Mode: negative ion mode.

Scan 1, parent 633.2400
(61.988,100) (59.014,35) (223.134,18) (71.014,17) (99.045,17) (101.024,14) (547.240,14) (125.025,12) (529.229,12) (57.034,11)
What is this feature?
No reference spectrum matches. Candidate ion formulas, none certain: C41H33N2O5- (100% of fragment height). Precursor loses C3H2O3 to 547.240. Fragments with one fitting formula: 125.025 C6H5O3-, 101.024 C4H5O3-, 99.045 C5H7O2-, 71.014 C3H3O2-, 59.014 C2H3O2-, 57.034 C3H5O-. CE 27.5.

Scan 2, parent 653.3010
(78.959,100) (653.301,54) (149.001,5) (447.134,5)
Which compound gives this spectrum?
Tentative composition C33H51O9P2-. CE 27.5.
Peak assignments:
- 78.959: O3P-
- 149.001: C4H6O4P-
- 447.134: C19H29O8P2-
- 653.301: precursor

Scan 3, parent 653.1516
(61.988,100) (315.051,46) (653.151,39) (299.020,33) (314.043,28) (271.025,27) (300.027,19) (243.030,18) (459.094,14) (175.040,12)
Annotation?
Composition C32H29O15-; not identified further. CE 27.5.
Peak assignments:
- 175.040: C10H7O3-
- 243.030: C13H7O5-
- 300.027: C15H8O7-•
- 314.043: C16H10O7-•
- 315.051: C16H11O7-
- 459.094: C22H19O11-
- 653.151: precursor

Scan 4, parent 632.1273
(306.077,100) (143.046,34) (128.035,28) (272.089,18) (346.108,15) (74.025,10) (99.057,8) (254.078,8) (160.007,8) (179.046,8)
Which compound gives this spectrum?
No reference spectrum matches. No confident formula. Fragments with one fitting formula: 143.046 C5H7N2O3-, 128.035 C5H6NO3-, 99.057 C4H7N2O-, 74.025 C2H4NO2-. CE 27.5.

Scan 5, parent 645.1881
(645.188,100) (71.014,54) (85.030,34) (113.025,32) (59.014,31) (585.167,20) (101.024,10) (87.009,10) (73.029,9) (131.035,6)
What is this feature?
Tentative composition C24H37O20-. CE 27.5.
Peak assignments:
- 59.014: C2H3O2-
- 71.014: C3H3O2-
- 73.029: C3H5O2-
- 85.030: C4H5O2-
- 87.009: C3H3O3-
- 101.024: C4H5O3-
- 113.025: C5H5O3-
- 131.035: C5H7O4-
- 585.167: C22H33O18- (C2H4O2 lost)
- 645.188: precursor

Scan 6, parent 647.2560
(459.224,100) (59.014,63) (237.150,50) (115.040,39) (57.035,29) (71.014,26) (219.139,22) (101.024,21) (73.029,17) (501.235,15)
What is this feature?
Tentative composition C29H43O16-. CE 27.5.
Peak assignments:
- 57.035: C3H5O-
- 59.014: C2H3O2-
- 71.014: C3H3O2-
- 73.029: C3H5O2-
- 101.024: C4H5O3-
- 115.040: C5H7O3-
- 219.139: C14H19O2-
- 237.150: C14H21O3-
- 459.224: C22H35O10-
- 501.235: C24H37O11-

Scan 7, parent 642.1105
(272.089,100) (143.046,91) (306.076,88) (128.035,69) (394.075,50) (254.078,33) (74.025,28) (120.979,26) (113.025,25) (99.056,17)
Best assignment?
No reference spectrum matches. No confident formula. Fragments with one fitting formula: 143.046 C5H7N2O3-, 128.035 C5H6NO3-, 113.025 C5H5O3-, 99.056 C4H7N2O-, 74.025 C2H4NO2-. CE 27.5.

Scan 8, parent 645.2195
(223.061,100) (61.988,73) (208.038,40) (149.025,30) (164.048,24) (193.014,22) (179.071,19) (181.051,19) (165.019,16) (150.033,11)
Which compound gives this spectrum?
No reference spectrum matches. Candidate ion formulas, none certain: C33H33N4O10- (97% of fragment height). Fragments with one fitting formula: 165.019 C8H5O4-. CE 27.5.

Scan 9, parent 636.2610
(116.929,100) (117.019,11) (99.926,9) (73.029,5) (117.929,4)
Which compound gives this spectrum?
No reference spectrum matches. No confident formula. Fragments with one fitting formula: 117.019 C4H5O4-, 73.029 C3H5O2-. CE 27.5.

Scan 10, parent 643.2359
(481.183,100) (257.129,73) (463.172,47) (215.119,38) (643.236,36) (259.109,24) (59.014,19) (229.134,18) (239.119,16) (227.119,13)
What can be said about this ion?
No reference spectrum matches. Candidate ion formulas, none certain: C28H39N2O15- (94% of fragment height). Top candidate: [M-H]- of C28H40N2O15. Assuming C28H39N2O15-: main product ions: 481.183 C22H29N2O10-, 463.172 C22H27N2O9-, 259.109 C14H15N2O3-, 257.129 C15H17N2O2-, 239.119 C15H15N2O-, 229.134 C14H17N2O-, 227.119 C14H15N2O-, 215.119 C13H15N2O-, 59.014 C2H3O2-. Precursor loses C6H10O5 to 481.183, C6H12O6 to 463.172. CE 27.5.

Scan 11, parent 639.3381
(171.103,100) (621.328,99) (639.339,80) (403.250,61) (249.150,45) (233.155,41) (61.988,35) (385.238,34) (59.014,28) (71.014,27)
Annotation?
Tentative composition C33H51O12-. CE 27.5.
Peak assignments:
- 59.014: C2H3O2-
- 71.014: C3H3O2-
- 171.103: C9H15O3-
- 233.155: C15H21O2-
- 249.150: C15H21O3-
- 403.250: C24H35O5-
- 621.328: C33H49O11- (H2O lost)
- 639.339: precursor

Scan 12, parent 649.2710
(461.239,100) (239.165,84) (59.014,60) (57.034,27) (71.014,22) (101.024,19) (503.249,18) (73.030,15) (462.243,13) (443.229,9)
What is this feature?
Tentative composition C29H45O16-. CE 27.5.
Peak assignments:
- 57.034: C3H5O-
- 59.014: C2H3O2-
- 71.014: C3H3O2-
- 73.030: C3H5O2-
- 101.024: C4H5O3-
- 239.165: C14H23O3-
- 443.229: C22H35O9-
- 461.239: C22H37O10-
- 503.249: C24H39O11-

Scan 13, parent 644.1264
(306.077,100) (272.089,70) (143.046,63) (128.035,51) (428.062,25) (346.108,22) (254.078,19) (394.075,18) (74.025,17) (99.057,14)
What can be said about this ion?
Tentative composition C25H31ClN5O9S2-. Class: Carboxylic acids and derivatives. CE 27.5.
Peak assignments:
- 74.025: C2H4NO2-
- 99.057: C4H7N2O-
- 128.035: C5H6NO3-
- 143.046: C5H7N2O3-

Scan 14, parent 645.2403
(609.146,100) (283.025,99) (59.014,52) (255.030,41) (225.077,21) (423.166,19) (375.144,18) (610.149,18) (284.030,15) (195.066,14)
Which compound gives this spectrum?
Tentative composition C29H41O16-. CE 27.5.
Peak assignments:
- 59.014: C2H3O2-
- 195.066: C10H11O4-
- 225.077: C11H13O5-
- 375.144: C20H23O7-
- 423.166: C21H27O9-

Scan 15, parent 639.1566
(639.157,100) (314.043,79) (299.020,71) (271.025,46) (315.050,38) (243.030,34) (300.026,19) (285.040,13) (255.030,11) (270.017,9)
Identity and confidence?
Likely formula C28H32O17 ([M-H]-, ion C28H31O17-). Class: Flavonoids. CE 27.5.
Structure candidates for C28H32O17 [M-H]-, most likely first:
- 0.12 Isorhamnetin 3-sophoroside, COc1cc(-c2oc3cc(O)cc(O)c3c(=O)c2OC2OC(CO)C(O)C(O)C2OC2OC(CO)C(O)C(O)C2O)ccc1O
- 0.10 Isorhamnetin 3-gentiobioside, COc1cc(-c2oc3cc(O)cc(O)c3c(=O)c2OC2OC(COC3OC(CO)C(O)C(O)C3O)C(O)C(O)C2O)ccc1O
- 0.78 not listed
Peak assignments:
- 243.030: C13H7O5-
- 285.040: C15H9O6-
- 314.043: C16H10O7-•
- 639.157: precursor

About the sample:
Study organism: Allium macrostemon
Acquired on: Q Exactive
Study: Reference metabolome of Allium macrostemon, several tissues, redundant spectra removed
